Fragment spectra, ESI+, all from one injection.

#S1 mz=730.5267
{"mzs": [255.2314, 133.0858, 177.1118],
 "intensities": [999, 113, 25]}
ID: [M+NH4]+ of C36H72O13; a weak lead is CCCCCCCCCCCCCC(=O)OCCOCCOCCOCCOCCOCCOCCOCCOCCOCCOCCO or something close to it. tR 1148 s.
Assigned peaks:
- 133.0858: C6H13O3+
- 255.2314: C16H31O2+
Candidates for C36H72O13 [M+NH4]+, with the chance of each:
- CCCCCCCCCCCCCC(=O)OCCOCCOCCOCCOCCOCCOCCOCCOCCOCCOCCO (44%)
- none of these (56%)

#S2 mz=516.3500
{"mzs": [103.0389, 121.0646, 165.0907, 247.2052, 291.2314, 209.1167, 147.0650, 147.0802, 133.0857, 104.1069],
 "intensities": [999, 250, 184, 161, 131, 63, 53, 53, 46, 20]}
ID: Ion C27H50NO8+, likely [M+NH4]+ of C27H46O8; structure open. This scan alone may not settle the call. tR 1151 s.
Assigned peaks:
- 103.0389: C4H7O3+
- 121.0646: C8H9O+
- 147.0650: C6H11O4+
- 147.0802: C10H11O+
- 165.0907: C10H13O2+
- 209.1167: C12H17O3+
- 247.2052: C17H27O+
- 291.2314: C19H31O2+
Candidates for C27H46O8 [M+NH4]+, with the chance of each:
- CCCCCCCCCc1ccc(OCCOCCOCCOCCOCCOCC(=O)O)cc1 (26%)
- CCCCCCC(C)(C)c1ccc(OCCOCCOCCOCCOCCOCC(=O)O)cc1 (in silico) (5%)
- CCC(C)CCC(CC)c1ccc(OCCOCCOCCOCCOCCOCC(=O)O)cc1 (3%)
- none of these (66%)

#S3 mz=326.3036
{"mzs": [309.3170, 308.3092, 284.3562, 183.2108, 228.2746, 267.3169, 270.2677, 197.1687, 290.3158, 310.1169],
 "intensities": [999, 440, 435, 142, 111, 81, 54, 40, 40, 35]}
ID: Best ion formula, uncertain: C20H40NO2+. tR 1156 s.

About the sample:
Organism: Homo sapiens
Acquired on: LTQ Orbitrap Velos
Study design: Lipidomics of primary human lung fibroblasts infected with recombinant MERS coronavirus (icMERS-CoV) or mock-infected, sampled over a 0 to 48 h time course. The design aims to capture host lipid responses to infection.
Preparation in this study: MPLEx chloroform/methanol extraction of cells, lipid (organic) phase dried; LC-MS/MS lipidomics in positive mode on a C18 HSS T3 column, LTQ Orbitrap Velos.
This injection: time: 12 h; material: primary lung fibroblasts; method: lipidomics LC-MS/MS, HSST3 column, positive mode; treatment: icMERS-CoV infection
Study: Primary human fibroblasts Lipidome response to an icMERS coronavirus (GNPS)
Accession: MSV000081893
